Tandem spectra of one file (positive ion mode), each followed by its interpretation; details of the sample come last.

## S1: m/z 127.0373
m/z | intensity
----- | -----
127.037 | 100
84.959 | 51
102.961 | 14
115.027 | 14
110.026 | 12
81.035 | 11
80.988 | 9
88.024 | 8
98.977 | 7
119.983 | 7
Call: Reads as inorganic or metal-containing ion. This scan alone may not settle the call. Retention time: 1.4 min.

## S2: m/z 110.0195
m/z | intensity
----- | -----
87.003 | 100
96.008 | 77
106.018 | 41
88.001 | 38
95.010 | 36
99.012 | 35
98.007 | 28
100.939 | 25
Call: Reads as magnesium adduct ion (MgC2H7O2Na+). This scan alone may not settle the call. Retention time: 1.2 min.

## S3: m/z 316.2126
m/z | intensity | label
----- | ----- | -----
316.210 | 100 | C16H30NO5+ precursor
149.060 | 35 | C9H9O2+ loss of C7H21NO3
216.124 | 22 | C10H18NO4+ loss of C6H12O
176.092 | 8 | C7H14NO4+ loss of C9H16O
199.116 | 8 | 
219.020 | 7 | 
216.100 | 6 | 
162.970 | 5 | 
165.107 | 5 | 
252.905 | 5 | 
Call: Tentatively COC(=O)CCC(=O)OCCN1C(C)(C)CC(O)CC1(C)C (C16H29NO5, [M+H]+). This scan alone may not settle the call. Retention time: 1.2 min.
Structure candidates for C16H29NO5 [M+H]+, most likely first: COC(=O)CCC(=O)OCCN1C(C)(C)CC(O)CC1(C)C, p=0.52 | something else, p=0.48

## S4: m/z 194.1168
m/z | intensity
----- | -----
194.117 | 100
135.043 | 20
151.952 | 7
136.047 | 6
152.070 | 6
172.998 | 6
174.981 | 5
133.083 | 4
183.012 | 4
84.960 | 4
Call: Likely formula C11H15NO2 ([M+H]+, ion C11H16NO2+). Retention time: 0.3 min.

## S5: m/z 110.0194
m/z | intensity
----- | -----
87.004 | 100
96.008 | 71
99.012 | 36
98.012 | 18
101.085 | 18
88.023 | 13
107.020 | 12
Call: Reads as magnesium adduct ion (MgC2H7O2Na+). This scan alone may not settle the call. Retention time: 2.0 min.

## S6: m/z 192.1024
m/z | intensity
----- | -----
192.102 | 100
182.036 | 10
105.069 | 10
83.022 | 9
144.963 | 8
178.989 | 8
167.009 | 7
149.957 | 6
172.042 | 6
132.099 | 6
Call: Best ion formula, uncertain: C11H14NO2+. This scan alone may not settle the call. Retention time: 1.8 min.

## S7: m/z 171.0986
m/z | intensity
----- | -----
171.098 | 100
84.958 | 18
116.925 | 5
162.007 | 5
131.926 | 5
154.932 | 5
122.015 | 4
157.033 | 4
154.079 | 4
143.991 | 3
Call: The ion is C7H16NaO3+. Another ion of the same compound would help confirm this. Retention time: 1.4 min.

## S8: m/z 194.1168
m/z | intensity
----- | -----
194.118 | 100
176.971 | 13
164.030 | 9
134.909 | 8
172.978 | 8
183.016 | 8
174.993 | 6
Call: Best ion formula, uncertain: C11H16NO2+. Retention time: 0.9 min.

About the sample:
Species: Homo sapiens
MS platform: maXis
Sample: blank or medium control
Extract: ethyl acetate and methanol
Method: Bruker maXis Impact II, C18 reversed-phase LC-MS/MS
Clinical group: cystic fibrosis
Material: sputum
Data set: Longitudinal CF Sputum Samples
Tags: Cystic Fibrosis
